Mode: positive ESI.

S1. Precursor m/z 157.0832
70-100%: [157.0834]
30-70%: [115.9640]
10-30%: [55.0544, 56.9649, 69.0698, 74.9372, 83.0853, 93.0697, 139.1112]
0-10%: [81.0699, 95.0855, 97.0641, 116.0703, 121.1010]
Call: Ion formula probably C6H14NaO3+. The call may need more than this one scan. Eluted at 573 s.

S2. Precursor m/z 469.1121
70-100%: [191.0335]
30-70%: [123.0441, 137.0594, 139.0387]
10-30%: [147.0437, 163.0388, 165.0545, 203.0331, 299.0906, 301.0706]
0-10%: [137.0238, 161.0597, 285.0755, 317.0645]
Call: Fragment formulas: 299.0906 C17H15O5+, 191.0335 C10H7O4+, 163.0388 C9H7O3+, 139.0387 C7H7O3+, 137.0594 C8H9O2+, 123.0441 C7H7O2+. Tentatively O=C1CC(c2ccc(O)c(O)c2)c2c(O)cc3c(c2O1)CC(O)C(c1cc(O)c(O)c(O)c1)O3 or a related isomer (C24H20O10, [M+H]+). Eluted at 559 s.

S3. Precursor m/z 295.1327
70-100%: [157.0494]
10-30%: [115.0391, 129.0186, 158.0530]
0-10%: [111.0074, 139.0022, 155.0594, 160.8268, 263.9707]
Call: The ion is C19H19O3+. A better scan would help confirm this. Some main peaks are unassigned, so the spectrum may be mixed. Eluted at 566 s.

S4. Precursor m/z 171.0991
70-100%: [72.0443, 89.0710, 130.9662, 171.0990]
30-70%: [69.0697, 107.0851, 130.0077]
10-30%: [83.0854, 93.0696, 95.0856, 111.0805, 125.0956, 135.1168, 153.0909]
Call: The ion is C7H16NaO3+. Another ion of the same compound would help confirm this. Eluted at 556 s.

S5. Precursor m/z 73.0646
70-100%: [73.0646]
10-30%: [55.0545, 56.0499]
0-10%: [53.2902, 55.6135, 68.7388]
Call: Neutral losses: H2O to 55.0545. Ion C4H9O+, likely [M+H]+ of C4H8O; structure open. Eluted at 574 s.

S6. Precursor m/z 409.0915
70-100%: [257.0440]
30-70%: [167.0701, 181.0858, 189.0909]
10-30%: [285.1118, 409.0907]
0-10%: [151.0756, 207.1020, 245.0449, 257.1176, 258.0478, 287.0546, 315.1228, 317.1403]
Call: Fragment formulas: 287.0546 C15H11O6+, 257.0440 C14H9O5+, 245.0449 C13H9O5+. Ion C22H17O8+, likely [M+H]+ of C22H16O8; structure open. Eluted at 571 s.

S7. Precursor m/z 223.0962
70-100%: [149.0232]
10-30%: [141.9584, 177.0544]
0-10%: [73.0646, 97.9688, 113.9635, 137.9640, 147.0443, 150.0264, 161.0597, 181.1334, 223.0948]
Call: Neutral losses: C2H6O to 177.0544. Fragment formulas: 177.0544 C10H9O3+, 161.0597 C10H9O2+, 149.0232 C8H5O3+. [M+H]+ of C12H14O4; best candidate, uncertain: Diethyl phthalate, CCOC(=O)c1ccccc1C(=O)OCC. Eluted at 555 s.
Chance of each structure for C12H14O4 [M+H]+: Diethyl phthalate, CCOC(=O)c1ccccc1C(=O)OCC, p=62%; something else, p=38%

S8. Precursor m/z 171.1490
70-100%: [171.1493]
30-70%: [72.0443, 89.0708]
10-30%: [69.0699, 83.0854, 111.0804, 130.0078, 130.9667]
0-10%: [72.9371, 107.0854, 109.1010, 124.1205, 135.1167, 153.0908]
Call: Main product ions: 111.0804 C7H11O+, 89.0708 C3H9N2O+, 72.0443 C3H6NO+, 69.0699 C5H9+. Tentatively 3-Cyclohexyl-1,1-dimethylurea, CN(C)C(=O)NC1CCCCC1 or a related isomer (C9H18N2O, [M+H]+). Eluted at 554 s.
Chance of each structure for C9H18N2O [M+H]+: 3-Cyclohexyl-1,1-dimethylurea, CN(C)C(=O)NC1CCCCC1, p=40%; something else, p=60%

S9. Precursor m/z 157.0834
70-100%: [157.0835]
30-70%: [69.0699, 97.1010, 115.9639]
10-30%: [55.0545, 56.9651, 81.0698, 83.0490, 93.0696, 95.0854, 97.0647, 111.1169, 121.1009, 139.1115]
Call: The ion is C6H14NaO3+. Another ion of the same compound would help confirm this. Eluted at 552 s.

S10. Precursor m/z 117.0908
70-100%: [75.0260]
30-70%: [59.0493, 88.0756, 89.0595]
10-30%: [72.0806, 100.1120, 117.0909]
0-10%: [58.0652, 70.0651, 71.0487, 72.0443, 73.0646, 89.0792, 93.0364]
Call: Neutral losses: C2H4 to 89.0595. Assigned ions: 89.0595 C4H9O2+, 73.0646 C4H9O+, 71.0487 C4H7O+, 59.0493 C3H7O+. Ion formula probably C6H13O2+. Eluted at 570 s.

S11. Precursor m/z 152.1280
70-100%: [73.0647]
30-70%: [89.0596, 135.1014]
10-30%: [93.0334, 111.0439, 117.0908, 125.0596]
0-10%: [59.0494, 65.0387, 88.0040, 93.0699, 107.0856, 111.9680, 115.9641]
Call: Neutral losses: NH3 to 135.1014, H2O + NH3 to 117.0908. Fragment formulas: 89.0596 C4H9O2+, 73.0647 C4H9O+. [M+NH4]+ of C6H14O3; best candidate, uncertain: 2-(2-Ethoxyethoxy)ethanol, CCOCCOCCO. Likely class: Organooxygen compounds. Eluted at 556 s.
Chance of each structure for C6H14O3 [M+NH4]+: 2-(2-Ethoxyethoxy)ethanol, CCOCCOCCO, p=54%; something else, p=46%

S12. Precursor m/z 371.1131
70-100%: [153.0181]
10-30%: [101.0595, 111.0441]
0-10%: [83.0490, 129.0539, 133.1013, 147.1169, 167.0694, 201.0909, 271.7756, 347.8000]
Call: Ion formula probably C20H19O7+. A better scan would help confirm this. Eluted at 570 s.

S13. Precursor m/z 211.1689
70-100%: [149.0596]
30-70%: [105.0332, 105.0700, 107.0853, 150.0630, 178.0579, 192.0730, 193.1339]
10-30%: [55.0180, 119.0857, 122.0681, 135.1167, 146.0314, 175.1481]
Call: Neutral losses: 2 H2O to 175.1481. Peaks explained: 175.1481 C13H19+, 135.1167 C10H15+, 107.0853 C8H11+, 105.0700 C8H9+, 55.0180 C3H3O+. Ion formula probably C13H23O2+. Some main peaks are unassigned, so the spectrum may be mixed. Eluted at 561 s.

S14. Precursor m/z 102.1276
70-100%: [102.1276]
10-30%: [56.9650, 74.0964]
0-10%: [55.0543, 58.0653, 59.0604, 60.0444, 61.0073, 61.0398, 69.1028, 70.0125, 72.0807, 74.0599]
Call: Neutral losses: C2H4 to 74.0964. Fragments: 74.0964 C4H12N+, 72.0807 C4H10N+, 58.0653 C3H8N+, 55.0543 C4H7+. [M+H]+ of C6H15N; best candidate, uncertain: Triethylamine, CCN(CC)CC. Eluted at 572 s.

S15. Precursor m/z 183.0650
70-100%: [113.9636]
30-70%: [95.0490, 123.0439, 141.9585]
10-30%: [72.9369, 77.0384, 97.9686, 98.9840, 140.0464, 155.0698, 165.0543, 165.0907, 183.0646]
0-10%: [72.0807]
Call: Neutral losses: H2O to 165.0543, CO to 155.0698, C2H4O2 to 123.0439. Assigned ions: 165.0543 C9H9O3+, 123.0439 C7H7O2+, 95.0490 C6H7O+. Ion C9H11O4+, likely [M+H]+ of C9H10O4; structure open. Some main peaks are unassigned, so the spectrum may be mixed. Eluted at 570 s.

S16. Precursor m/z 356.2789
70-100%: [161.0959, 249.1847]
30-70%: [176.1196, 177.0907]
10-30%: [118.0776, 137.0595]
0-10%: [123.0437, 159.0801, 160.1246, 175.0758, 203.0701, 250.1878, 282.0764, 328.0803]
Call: Peaks explained: 177.0907 C11H13O2+, 175.0758 C11H11O2+, 161.0959 C11H13O+, 159.0801 C11H11O+, 137.0595 C8H9O2+, 123.0437 C7H7O2+. [M+NH4]+ of C20H34O4; best candidate, uncertain: 1,4-bis(2-tert-butylperoxypropan-2-yl)benzene, CC(C)(C)OOC(C)(C)c1ccc(C(C)(C)OOC(C)(C)C)cc1. Eluted at 565 s.
Chance of each structure for C20H34O4 [M+NH4]+: 1,4-bis(2-tert-butylperoxypropan-2-yl)benzene, CC(C)(C)OOC(C)(C)c1ccc(C(C)(C)OOC(C)(C)C)cc1, p=56%; something else, p=44%

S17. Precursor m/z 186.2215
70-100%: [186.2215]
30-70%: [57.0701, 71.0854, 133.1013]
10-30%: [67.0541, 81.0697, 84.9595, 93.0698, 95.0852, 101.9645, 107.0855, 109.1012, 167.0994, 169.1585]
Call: The ion is C12H28N+. Eluted at 555 s.

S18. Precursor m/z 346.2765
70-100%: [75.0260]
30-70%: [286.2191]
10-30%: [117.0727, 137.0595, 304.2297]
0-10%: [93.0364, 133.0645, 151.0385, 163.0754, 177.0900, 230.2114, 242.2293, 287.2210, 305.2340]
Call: Neutral losses: C3H6 to 304.2297. Ranked ion formulas (unconfirmed): C19H40NO2S+, score 0.12. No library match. Eluted at 574 s.

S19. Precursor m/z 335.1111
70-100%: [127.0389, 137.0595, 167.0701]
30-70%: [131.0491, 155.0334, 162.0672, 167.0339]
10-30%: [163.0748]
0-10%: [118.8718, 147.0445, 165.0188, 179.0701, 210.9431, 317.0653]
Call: Ion C17H19O7+, likely [M+H]+ of C17H18O7; structure open. A better scan would help confirm this. Eluted at 566 s.

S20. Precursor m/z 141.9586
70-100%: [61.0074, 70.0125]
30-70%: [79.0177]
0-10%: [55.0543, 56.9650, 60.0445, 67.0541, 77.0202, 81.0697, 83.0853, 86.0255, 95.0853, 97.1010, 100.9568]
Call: No confident formula. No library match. Eluted at 568 s.

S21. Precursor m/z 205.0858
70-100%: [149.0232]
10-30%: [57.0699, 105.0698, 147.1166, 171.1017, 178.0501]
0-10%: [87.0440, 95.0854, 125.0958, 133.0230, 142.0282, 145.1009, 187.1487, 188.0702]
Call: Neutral losses: C4H8 to 149.0232. Assigned ions: 149.0232 C8H5O3+, 105.0698 C8H9+, 87.0440 C4H7O2+, 57.0699 C4H9+. Ion formula probably C12H13O3+. Eluted at 564 s.
Chance of each structure for C12H14O4 [M+H-H2O]+: Diethyl phthalate, CCOC(=O)c1ccccc1C(=O)OCC, p=10%; Monobutyl phthalate, CCCCOC(=O)c1ccccc1C(=O)O, p=4%; something else, p=86%

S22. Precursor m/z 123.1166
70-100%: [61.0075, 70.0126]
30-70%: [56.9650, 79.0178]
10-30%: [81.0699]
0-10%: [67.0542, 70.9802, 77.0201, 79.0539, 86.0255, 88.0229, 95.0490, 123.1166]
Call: Neutral losses: C3H6 to 81.0699. Ion formula probably C9H15+. May be an in-source fragment. Some main peaks are unassigned, so the spectrum may be mixed. Eluted at 567 s.

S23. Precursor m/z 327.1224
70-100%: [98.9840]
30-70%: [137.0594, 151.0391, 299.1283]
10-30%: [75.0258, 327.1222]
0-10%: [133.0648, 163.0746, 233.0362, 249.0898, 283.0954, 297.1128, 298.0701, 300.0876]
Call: Neutral losses: CO to 299.1283. The ion is C19H19O5+. A better scan would help confirm this. Eluted at 553 s.

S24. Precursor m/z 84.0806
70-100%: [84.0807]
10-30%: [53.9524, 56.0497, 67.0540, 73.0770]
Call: Neutral losses: NH3 to 67.0540, C2H4 to 56.0497. Ion C5H10N+, likely [M+H]+ of C5H9N; structure open. Eluted at 573 s.
Chance of each structure for C5H9N [M+H]+: Tetrahydropyridine, C1=CNCCC1, p=15%; 2-methyl-1-pyrroline, CC1=NCCC1, p=4%; 2,4-dimethyl-1,2-dihydroazete, CC1=CC(C)N1, p=4%; something else, p=77%

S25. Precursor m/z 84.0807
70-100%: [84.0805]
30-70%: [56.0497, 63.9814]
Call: Neutral losses: C2H4 to 56.0497. Ion C5H10N+, likely [M+H]+ of C5H9N; structure open. A better scan would help confirm this. Eluted at 551 s.
Chance of each structure for C5H9N [M+H]+: 2-methyl-1-azabicyclo[1.1.1]pentane, CC1C2CN1C2, p=32%; 1,2,3,6-Tetrahydropyridine, C1=CCNCC1, p=14%; 2-ethyl-3-methyl-2H-azirine, CCC1N=C1C, p=8%; something else, p=46%

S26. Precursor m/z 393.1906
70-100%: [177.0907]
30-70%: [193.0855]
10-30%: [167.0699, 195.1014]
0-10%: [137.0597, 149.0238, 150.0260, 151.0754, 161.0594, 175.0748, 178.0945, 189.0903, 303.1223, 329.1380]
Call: Fragments: 193.0855 C11H13O3+, 177.0907 C11H13O2+. Ion C21H29O7+, likely [M+H]+ of C21H28O7; structure open. Eluted at 552 s.

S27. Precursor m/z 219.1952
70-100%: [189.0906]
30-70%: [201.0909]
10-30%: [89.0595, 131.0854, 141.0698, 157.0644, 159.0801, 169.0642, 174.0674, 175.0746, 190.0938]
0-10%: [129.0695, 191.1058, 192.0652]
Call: Ion formula probably C12H27O3+. Some main peaks are unassigned, so the spectrum may be mixed. Eluted at 574 s.

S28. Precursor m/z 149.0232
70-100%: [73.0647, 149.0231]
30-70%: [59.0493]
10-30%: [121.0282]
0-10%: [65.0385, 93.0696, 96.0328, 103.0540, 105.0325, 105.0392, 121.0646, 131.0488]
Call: Neutral losses: CO to 121.0282. Ion formula probably C8H5O3+. May be an in-source fragment. Eluted at 573 s.

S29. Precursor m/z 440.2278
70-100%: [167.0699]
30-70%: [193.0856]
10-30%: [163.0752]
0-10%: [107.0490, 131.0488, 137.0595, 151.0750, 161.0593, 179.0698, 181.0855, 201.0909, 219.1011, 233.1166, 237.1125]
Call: Peaks explained: 193.0856 C11H13O3+, 167.0699 C9H11O3+, 163.0752 C10H11O2+. [M+NH4]+ of C22H30O8; best candidate, uncertain: 5,5'-Dimethoxysecoisolariciresinol, COc1cc(CC(CO)C(CO)Cc2cc(OC)c(O)c(OC)c2)cc(OC)c1O. Eluted at 551 s.
Chance of each structure for C22H30O8 [M+NH4]+: 5,5'-Dimethoxysecoisolariciresinol, COc1cc(CC(CO)C(CO)Cc2cc(OC)c(O)c(OC)c2)cc(OC)c1O, p=53%; something else, p=47%

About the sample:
Listed for the study as a whole: Aspergillaceae sp., Meruliaceae sp.
Acquired on: Q Exactive Plus
This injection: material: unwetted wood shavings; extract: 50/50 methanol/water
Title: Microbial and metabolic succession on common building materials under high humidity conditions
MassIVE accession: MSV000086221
